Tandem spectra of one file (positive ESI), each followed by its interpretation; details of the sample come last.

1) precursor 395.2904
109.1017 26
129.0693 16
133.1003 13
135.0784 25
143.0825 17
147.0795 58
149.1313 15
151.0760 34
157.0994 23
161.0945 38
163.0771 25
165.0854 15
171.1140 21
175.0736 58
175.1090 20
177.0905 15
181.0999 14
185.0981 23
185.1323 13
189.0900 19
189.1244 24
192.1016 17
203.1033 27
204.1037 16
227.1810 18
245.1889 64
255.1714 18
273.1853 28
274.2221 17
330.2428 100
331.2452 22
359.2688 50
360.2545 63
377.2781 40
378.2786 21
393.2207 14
Tentative composition C22H39N2O4+. This spectrum alone may not be enough to confirm it. RT = 284 s

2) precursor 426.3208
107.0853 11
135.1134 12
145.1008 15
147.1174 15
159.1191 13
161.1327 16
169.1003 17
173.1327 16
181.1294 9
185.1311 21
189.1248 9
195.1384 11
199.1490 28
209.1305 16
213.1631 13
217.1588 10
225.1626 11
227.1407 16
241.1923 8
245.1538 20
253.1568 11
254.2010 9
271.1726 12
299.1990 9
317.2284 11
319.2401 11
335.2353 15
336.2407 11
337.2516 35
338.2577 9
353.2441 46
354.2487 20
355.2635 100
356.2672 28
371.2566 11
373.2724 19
[M+NH4]+ of C24H40O5; a weak lead is cholic acid, CC(CCC(=O)O)C1CCC2C3C(O)CC4CC(O)CCC4(C)C3CC(O)C12C or something close to it. RT = 292 s

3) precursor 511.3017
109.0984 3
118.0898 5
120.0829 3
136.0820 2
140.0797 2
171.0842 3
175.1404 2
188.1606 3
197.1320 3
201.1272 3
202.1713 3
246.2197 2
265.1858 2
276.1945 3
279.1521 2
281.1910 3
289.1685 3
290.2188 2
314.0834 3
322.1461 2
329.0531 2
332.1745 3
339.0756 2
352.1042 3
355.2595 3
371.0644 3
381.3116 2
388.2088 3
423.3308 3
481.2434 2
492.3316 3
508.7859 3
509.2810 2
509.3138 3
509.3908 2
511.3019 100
Tentative composition C29H44NaO6+. A better scan would help confirm this. RT = 296 s

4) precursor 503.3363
105.0692 36 C8H9+
107.0844 38 C8H11+
119.0851 59 C9H11+
121.1001 29 C9H13+
131.0852 36 C10H11+
133.1009 43 C10H13+
135.1151 34
145.1008 70 C11H13+
147.1170 68 C11H15+
149.1307 38
157.0997 63
159.1154 99
171.1172 39 C13H15+
173.1317 80 C13H17+
175.1475 95 C13H19+
183.1138 30
185.1320 55 C14H17+
187.1482 90 C14H19+
189.1279 32 C13H17O+
193.1580 29 C13H21O+
197.1319 32 C15H17+
199.1481 31 C15H19+
201.1638 80 C15H21+
203.1784 28 C15H23+
211.1474 42 C16H19+
215.1412 40
219.1386 42
221.1546 55
229.1587 100 C16H21O+
233.1529 29 C15H21O2+
247.1675 37
265.1841 29
421.3093 47 C29H41O2+ loss of CH6O4
439.3192 35 C29H43O3+ loss of CH2O2 + H2O
449.3019 68
467.3133 71 C30H43O4+ loss of 2 H2O
[M+H]+ of C30H46O6; a weak lead is ilexgeninA, CC1CCC2(C(=O)O)CCC3(C)C(=CCC4C5(C)CCC(O)C(C)(C(=O)O)C5CCC43C)C2C1(C)O or something close to it. (p = 0.53). RT = 297 s

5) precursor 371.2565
95.0841 6
105.0678 13
109.1018 9 C8H13+
119.0850 9 C9H11+
131.0850 14 C10H11+
133.1003 21 C10H13+
135.1152 19
145.0988 17
147.1154 19 C11H15+
149.1298 8
157.0995 18
159.1167 35 C12H15+
161.1315 23 C12H17+
173.1324 12 C13H17+
175.1503 7
177.1267 7 C12H17O+
181.1223 8 C11H17O2+
185.1330 19 C14H17+
187.1476 6 C14H19+
193.1232 7
197.1319 7 C15H17+
199.1474 35 C15H19+
207.1423 6
213.1642 13 C16H21+
227.1769 18
239.1781 7 C18H23+
247.1679 9 C16H23O2+
254.2055 9
255.2110 11 C19H27+
259.1698 8
261.1852 17 C17H25O2+
301.2161 7 C20H29O2+ loss of C4H6O
319.2456 6
337.2540 13
355.2628 100
356.2654 12
Ion formula C24H35O3+; adduct and structure open. (p = 1.00). RT = 298 s

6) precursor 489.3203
105.0695 24 C8H9+
107.0835 28
119.0848 35 C9H11+
121.1011 44 C9H13+
133.1025 51
135.1150 26
145.0996 50
147.1166 35 C11H15+
149.1322 53 C11H17+
150.1362 16
157.0986 16
159.1143 25
161.1320 58 C12H17+
162.1398 19 C12H18+•
163.1097 18
163.1490 24
173.1323 55 C13H17+
175.1486 100 C13H19+
177.1270 29 C12H17O+
185.1325 31 C14H17+
187.1187 24
187.1473 72 C14H19+
189.1613 16
191.1417 75 C13H19O+
193.1583 47 C13H21O+
201.1650 22
205.1584 19 C14H21O+
215.1410 43
233.1551 27
245.1545 17
253.1911 18
379.2970 20 C27H39O+
381.2774 16 C26H37O2+
397.3017 17
407.2950 55 C28H39O2+ loss of CH6O4
408.3001 17
Likely formula C29H44O6 ([M+H]+, ion C29H45O6+). (p = 0.88). RT = 300 s.
Structure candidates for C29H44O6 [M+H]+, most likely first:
CC1(C)CCC2(C(=O)O)CCC3=C(CCC4C3(C)CCC3C4(C)CC(O)C(O)C3(C)C(=O)O)C2C1 15%
something else 85%

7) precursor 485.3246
105.0686 23 C8H9+
107.0864 20
109.1010 18 C8H13+
119.0839 19
121.0991 21
131.0847 20 C10H11+
133.0998 37
135.1162 14 C10H15+
143.0859 12 C11H11+
145.1025 20
147.1160 19 C11H15+
149.1319 35 C11H17+
159.1164 61 C12H15+
160.1196 14
161.1331 36
163.1486 23 C12H19+
171.1163 16 C13H15+
173.1330 100
175.1475 52 C13H19+
177.1645 22
185.1321 15 C14H17+
187.1478 71 C14H19+
189.1641 42 C14H21+
201.1630 47 C15H21+
203.1808 32
205.1187 12
213.1624 16 C16H21+
217.1606 15
219.1380 46 C14H19O2+
219.1765 13
231.1372 20 C15H19O2+
233.1532 45 C15H21O2+
233.1866 12
259.1675 13 C17H23O2+
265.1423 12 C15H21O4+
467.3156 27 C30H43O4+ loss of H2O
Tentative composition C30H45O5+. A better scan would help confirm this. (p = 0.89). RT = 302 s

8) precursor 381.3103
93.0682 8
95.0854 14 C7H11+
111.0808 8 C7H11O+
119.0903 8
121.1028 13
131.0828 11
135.0763 11 C4H11N2O3+
138.0959 8
147.0808 9 C10H11O+
151.0755 34 C9H11O2+
152.0092 8
159.1182 9
160.0732 8
161.0935 10
163.0758 47 C10H11O2+
164.0724 16
173.0958 13 C12H13O+
175.1112 12 C12H15O+
177.1303 12
178.0839 12
187.1135 25
191.1040 11
196.1764 8
205.1189 19
208.0934 9
229.1945 22
247.2065 38
257.1911 15
264.2315 9 C17H30NO+
274.2189 12
275.2042 42
292.2261 26 C18H30NO2+ loss of C4H11NO
346.2732 100 C22H36NO2+ loss of H2O + NH3
347.2795 20
363.2996 71 C22H39N2O2+ loss of H2O
364.3044 30
Ion formula C22H41N2O3+; adduct and structure open. A better scan would help confirm this. (p = 0.91). RT = 305 s

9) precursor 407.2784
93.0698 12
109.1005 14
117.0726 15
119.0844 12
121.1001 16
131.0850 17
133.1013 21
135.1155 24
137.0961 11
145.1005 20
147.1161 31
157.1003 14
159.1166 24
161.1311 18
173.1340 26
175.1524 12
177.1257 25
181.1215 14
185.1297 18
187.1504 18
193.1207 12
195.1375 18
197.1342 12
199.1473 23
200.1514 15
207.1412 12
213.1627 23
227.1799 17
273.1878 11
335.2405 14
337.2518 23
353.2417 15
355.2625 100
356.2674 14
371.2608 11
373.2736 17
Ion formula C24H39O5+; adduct and structure open. RT = 306 s

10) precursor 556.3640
105.0702 16 C8H9+
120.0797 61 C8H10N+
121.0617 10
132.0919 9
135.1141 9
136.0701 7
149.0583 16
159.1172 25 C12H15+
161.0900 7
161.1311 15 C12H17+
166.0858 100 C9H12NO2+
171.1168 15 C13H15+
182.1430 7
199.1516 10
200.1514 9
209.1298 10
211.1540 14
213.1296 9
213.1614 8
223.1491 8
227.1400 7
251.1728 7
252.1850 9
255.2074 8
257.1857 10
319.2438 14
322.2252 9
337.2550 34
338.2565 9
355.2744 8
371.2485 7
445.2278 7
463.2337 8
502.3265 16 C30H46O6+•
503.3295 18
520.3343 9
Likely Phe-CA, CC(CCC(=O)NC(Cc1ccccc1)C(=O)O)C1CCC2C3C(O)CC4CC(O)CCC4(C)C3CC(O)C12C or a close isomer (C33H49NO6, [M+H]+). Likely class: Steroids and steroid derivatives. (p = 0.76). RT = 309 s.
Structure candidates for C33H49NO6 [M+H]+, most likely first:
Phe-CA, CC(CCC(=O)NC(Cc1ccccc1)C(=O)O)C1CCC2C3C(O)CC4CC(O)CCC4(C)C3CC(O)C12C 16%
COC(=O)C(NC(=O)CCC(C)C1CCC2C3C(O)CC4CC(O)CCC4(C)C3CC(O)C12C)c1ccccc1 4%
something else 80%

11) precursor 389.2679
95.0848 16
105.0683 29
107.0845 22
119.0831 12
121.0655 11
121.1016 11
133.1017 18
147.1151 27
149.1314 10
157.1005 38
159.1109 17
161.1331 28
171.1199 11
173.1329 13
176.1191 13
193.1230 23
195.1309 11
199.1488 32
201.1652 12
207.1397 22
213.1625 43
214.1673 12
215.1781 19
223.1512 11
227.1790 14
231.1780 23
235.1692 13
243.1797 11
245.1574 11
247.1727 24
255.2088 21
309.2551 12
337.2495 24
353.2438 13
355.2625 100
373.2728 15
Ion formula C24H37O4+; adduct and structure open. RT = 311 s

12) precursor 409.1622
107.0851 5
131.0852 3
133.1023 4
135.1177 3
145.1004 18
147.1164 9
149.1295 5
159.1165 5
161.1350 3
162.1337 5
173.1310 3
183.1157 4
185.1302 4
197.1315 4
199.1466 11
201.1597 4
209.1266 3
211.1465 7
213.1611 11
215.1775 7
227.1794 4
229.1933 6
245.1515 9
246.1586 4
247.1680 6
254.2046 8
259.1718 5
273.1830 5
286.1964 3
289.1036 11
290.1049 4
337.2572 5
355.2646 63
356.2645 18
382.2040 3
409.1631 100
Tentative composition C22H26NaO6+. A better scan would help confirm this. RT = 312 s

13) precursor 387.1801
93.0704 10 C7H9+ from *c1ccc(C)cc1
95.0871 8
103.0518 5
105.0699 100 C8H9+
106.0744 14
109.1043 4
120.0772 5
121.0653 22 C8H9O+
131.0269 5
131.9972 4
143.9981 4
147.1173 4
150.1301 4
163.1714 4
169.1014 4
174.0672 5
175.1088 5
177.1689 4
180.1042 4
185.0938 4
187.1523 4
199.1480 6 C15H19+
209.1252 4
213.1701 4
219.1034 5
225.1319 4
225.1563 4
237.1504 4
251.1981 4
261.2613 4
293.2459 4
310.9438 4
347.9817 4
355.2637 6
370.2542 4
385.2802 4
Likely Cc1ccc(C2OC3COC(c4ccc(C)cc4)OC3C(C(O)CO)O2)cc1 (C22H26O6, [M+H]+). (p = 0.70). RT = 312 s.
Structure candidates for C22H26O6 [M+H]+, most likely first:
Cc1ccc(C2OC3COC(c4ccc(C)cc4)OC3C(C(O)CO)O2)cc1 70%
something else 30%

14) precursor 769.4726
115.0369 7
133.0470 11
133.1004 6 C10H13+
135.1152 15
145.0501 12 C6H9O4+
147.1182 6
149.1321 11 C11H17+
159.1155 10 C12H15+
161.1325 10 C12H17+
175.1488 10
177.1619 10
189.1638 20 C14H21+
191.1776 11
195.1760 6
201.1624 13 C15H21+
203.1798 10 C15H23+
205.1629 6
207.1746 29 C14H23O+
215.1787 7 C16H23+
219.1750 15
233.1874 7
245.1872 9
263.1959 9
381.3153 16 C27H41O+
399.3243 6 C27H43O2+
403.3300 6
409.3443 9 C29H45O+
410.3497 6
421.3456 45 C30H45O+
422.3477 15
439.3577 100 C30H47O2+
440.3578 29
441.3650 6
457.3661 62 C30H49O3+
458.3708 18
459.3730 7
Likely formula C41H68O13 ([M+H]+, ion C41H69O13+). (p = 0.88). RT = 313 s

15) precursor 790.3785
105.0698 73 C8H9+
106.0725 7
111.0439 4 C6H7O2+
119.0474 2
121.0644 44 C8H9O+
122.0671 4
129.0538 13 C6H9O3+
147.0652 17 C6H11O4+
267.1225 44 C14H19O5+
268.1265 7
281.1019 4 C14H17O6+
387.1797 100 C22H27O6+
388.1829 25
389.1858 3
404.2057 3
409.1622 22 C24H25O6+
Tentative composition C44H56NO12+. This ion alone may not settle the call. (p = 0.73). RT = 316 s

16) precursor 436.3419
93.0720 9
107.0850 9 C8H11+
109.1010 7 C8H13+
121.1055 7
133.1002 8 C10H13+
144.1014 8 C7H14NO2+
145.0990 6
147.1139 7
149.1308 8
159.1192 12
161.1311 22 C12H17+
171.1240 7
173.1332 6
184.1314 6
185.1299 11
187.1483 6 C14H19+
189.1643 8
202.1658 6
203.1428 6 C14H19O+
213.1627 8 C16H21+
215.1788 16 C16H23+
216.1835 6
227.1781 8 C17H23+
229.1568 11
229.1942 8 C17H25+
238.1816 13
239.1772 9
243.2064 6
250.1791 6 C15H24NO2+
252.1953 7 C15H26NO2+
290.2108 6 C18H28NO2+
297.2532 7
321.2549 10
339.2688 19
400.3192 100 C26H42NO2+ loss of 2 H2O
401.3218 19
Tentative composition C26H46NO4+. A better scan would help confirm this. (p = 0.71). RT = 320 s

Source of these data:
Species: Mus musculus
Acquired on: impact
Extract: methanol-water (1:1)
Material: caecum tissue
Method: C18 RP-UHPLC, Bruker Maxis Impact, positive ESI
Health: healthy
Project: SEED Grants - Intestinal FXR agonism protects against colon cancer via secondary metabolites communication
